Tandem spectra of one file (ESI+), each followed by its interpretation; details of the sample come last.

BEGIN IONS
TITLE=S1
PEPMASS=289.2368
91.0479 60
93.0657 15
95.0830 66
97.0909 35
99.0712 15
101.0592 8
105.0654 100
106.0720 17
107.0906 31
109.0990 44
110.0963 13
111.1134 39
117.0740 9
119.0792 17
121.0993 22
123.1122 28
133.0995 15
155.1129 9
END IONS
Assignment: C16H33O4+; most likely C16H32O4 as [M+H]+. No structure assigned. Much of the strong signal is not assigned to this ion. Eluted at 14.7 min.

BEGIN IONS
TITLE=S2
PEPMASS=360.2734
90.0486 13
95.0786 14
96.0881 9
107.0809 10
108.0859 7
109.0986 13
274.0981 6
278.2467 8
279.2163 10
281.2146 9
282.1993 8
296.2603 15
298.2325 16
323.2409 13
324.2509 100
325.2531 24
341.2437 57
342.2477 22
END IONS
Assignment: Best ion formula, uncertain: C19H38NO5+. Much of the strong signal is not assigned to this ion. Eluted at 14.8 min.

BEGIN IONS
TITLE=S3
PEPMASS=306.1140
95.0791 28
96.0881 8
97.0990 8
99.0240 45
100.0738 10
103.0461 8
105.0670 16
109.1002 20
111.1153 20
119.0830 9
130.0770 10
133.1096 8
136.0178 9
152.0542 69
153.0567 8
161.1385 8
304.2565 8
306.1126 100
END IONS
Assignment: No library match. Formula: undetermined. Fragments with one fitting formula: 111.1153 C8H15+, 97.0990 C7H13+. Eluted at 14.8 min.

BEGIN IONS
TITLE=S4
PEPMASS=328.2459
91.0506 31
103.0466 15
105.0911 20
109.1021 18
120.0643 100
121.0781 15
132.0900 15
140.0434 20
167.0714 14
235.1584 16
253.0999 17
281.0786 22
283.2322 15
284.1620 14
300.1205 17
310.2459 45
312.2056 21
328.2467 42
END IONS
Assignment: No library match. Formula: undetermined. Fragments with one fitting formula: 120.0643 C4H10NO3+, 109.1021 C8H13+, 105.0911 C5H13O2+. Eluted at 14.9 min.

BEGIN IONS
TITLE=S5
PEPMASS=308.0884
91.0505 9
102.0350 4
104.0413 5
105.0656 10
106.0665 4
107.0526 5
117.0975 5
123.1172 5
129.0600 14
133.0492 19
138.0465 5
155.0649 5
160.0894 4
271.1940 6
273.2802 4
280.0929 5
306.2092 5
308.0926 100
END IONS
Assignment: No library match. Formula: undetermined. Losses from the precursor: CO to 280.0929. Fragments with one fitting formula: 123.1172 C9H15+. Eluted at 15.0 min.

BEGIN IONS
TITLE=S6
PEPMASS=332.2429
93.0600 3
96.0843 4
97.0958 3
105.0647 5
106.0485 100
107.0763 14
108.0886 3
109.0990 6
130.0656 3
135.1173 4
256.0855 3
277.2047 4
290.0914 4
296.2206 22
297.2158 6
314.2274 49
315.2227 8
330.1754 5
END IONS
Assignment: C17H34NO5+; most likely C17H33NO5 as [M+H]+. No structure assigned. Confidence 0.84. Eluted at 14.7 min.
Peaks: 106.0485 = C3H8NO3+; 109.0990 = C8H13+; 135.1173 = C10H15+ (C7H19NO5 lost); 296.2206 = C17H30NO3+ (2 H2O lost); 314.2274 = C17H32NO4+ (H2O lost)

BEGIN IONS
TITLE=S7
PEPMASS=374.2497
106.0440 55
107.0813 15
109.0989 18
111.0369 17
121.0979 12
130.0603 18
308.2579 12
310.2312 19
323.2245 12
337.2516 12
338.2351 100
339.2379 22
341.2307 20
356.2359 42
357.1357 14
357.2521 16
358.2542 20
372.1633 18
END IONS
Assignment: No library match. Formula: undetermined. Losses from the precursor: H2O to 356.2359, CH2O2 + H2O to 310.2312. Eluted at 14.7 min.

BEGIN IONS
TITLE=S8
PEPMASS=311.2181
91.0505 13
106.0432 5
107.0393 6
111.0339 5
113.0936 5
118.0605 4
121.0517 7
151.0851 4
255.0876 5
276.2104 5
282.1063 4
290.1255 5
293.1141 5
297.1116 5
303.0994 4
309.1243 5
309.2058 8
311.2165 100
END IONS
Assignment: Composition C16H32NaO4+; not identified further. Another ion of the same compound would help confirm this. Eluted at 14.7 min.

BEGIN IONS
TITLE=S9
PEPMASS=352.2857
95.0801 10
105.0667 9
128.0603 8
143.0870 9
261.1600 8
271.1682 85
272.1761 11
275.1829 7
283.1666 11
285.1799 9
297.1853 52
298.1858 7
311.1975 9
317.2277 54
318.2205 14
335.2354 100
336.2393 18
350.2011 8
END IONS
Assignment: Best ion formula, uncertain: C21H38NO3+. Much of the strong signal is not assigned to this ion. Eluted at 15.0 min.

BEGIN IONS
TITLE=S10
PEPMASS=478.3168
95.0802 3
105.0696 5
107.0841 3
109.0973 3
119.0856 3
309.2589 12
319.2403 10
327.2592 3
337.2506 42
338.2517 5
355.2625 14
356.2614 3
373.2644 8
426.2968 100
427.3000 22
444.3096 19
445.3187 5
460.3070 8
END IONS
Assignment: Best ion formula, uncertain: C27H44NO6+. Eluted at 14.8 min.

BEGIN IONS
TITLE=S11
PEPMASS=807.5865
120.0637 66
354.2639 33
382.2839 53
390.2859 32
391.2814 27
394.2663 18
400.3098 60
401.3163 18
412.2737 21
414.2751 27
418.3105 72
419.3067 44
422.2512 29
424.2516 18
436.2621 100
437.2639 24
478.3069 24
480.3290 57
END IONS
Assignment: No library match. Formula: undetermined. Fragments with one fitting formula: 120.0637 C4H10NO3+. Eluted at 14.8 min.

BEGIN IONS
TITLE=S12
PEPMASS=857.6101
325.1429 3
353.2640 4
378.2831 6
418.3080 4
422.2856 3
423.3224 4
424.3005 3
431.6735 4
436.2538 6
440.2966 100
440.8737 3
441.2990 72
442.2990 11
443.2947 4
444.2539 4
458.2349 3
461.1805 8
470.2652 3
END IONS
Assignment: C44H86N2NaO12+; most likely C22H43NO6 as [2M+Na]+. No structure assigned. Another ion of the same compound would help confirm this. Confidence 0.90. Eluted at 14.6 min.
Peaks: 378.2831 = C19H40NO6+

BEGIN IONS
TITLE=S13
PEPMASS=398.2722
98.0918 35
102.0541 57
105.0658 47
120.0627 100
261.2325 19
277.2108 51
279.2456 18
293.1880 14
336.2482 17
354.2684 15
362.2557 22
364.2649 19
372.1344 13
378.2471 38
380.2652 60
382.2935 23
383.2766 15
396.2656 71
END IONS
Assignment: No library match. Formula: undetermined. Fragments with one fitting formula: 102.0541 C4H8NO2+. Eluted at 14.7 min.

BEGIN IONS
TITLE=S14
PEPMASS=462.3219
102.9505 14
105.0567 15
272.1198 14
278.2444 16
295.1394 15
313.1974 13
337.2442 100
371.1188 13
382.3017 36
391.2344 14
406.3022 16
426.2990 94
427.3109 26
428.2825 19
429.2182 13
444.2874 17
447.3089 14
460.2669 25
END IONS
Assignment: Best ion formula, uncertain: C27H44NO5+. Eluted at 14.9 min.

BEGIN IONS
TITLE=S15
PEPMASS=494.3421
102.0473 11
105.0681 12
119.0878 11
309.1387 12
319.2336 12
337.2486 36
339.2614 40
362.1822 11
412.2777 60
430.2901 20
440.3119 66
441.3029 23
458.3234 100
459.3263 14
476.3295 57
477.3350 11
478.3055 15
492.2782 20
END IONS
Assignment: C28H48NO6+; most likely C28H47NO6 as [M+H]+. No structure assigned. Class: Steroids and steroid derivatives. This scan alone may not settle the call. Confidence 0.82. Eluted at 14.6 min.
Peaks: 105.0681 = C8H9+; 430.2901 = C26H40NO4+ (C2H8O2 lost); 440.3119 = C28H42NO3+ (3 H2O lost); 441.3029 = C28H41O4+ (2 H2O + NH3 lost); 458.3234 = C28H44NO4+ (2 H2O lost); 476.3295 = C28H46NO5+ (H2O lost)
Chance of each structure for C28H47NO6 [M+H]+: CCOC(=O)CNC(=O)CCC(C)C1CCC2C3C(O)CC4CC(O)CCC4(C)C3CC(O)C12C (0.17); none of these (0.83)

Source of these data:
Organism or sample type: Bacteria (unidentified marine isolate)
Mass spectrometer: micrOTOF-Q II
Preparation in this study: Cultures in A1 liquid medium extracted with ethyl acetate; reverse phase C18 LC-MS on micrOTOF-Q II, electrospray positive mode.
Extract: ethyl acetate
Medium: A1 liquid medium
Insecticidal activity class: C
Method: C18 reverse phase, ESI positive, micrOTOF-Q II
Material: bacterial culture extract
Dataset: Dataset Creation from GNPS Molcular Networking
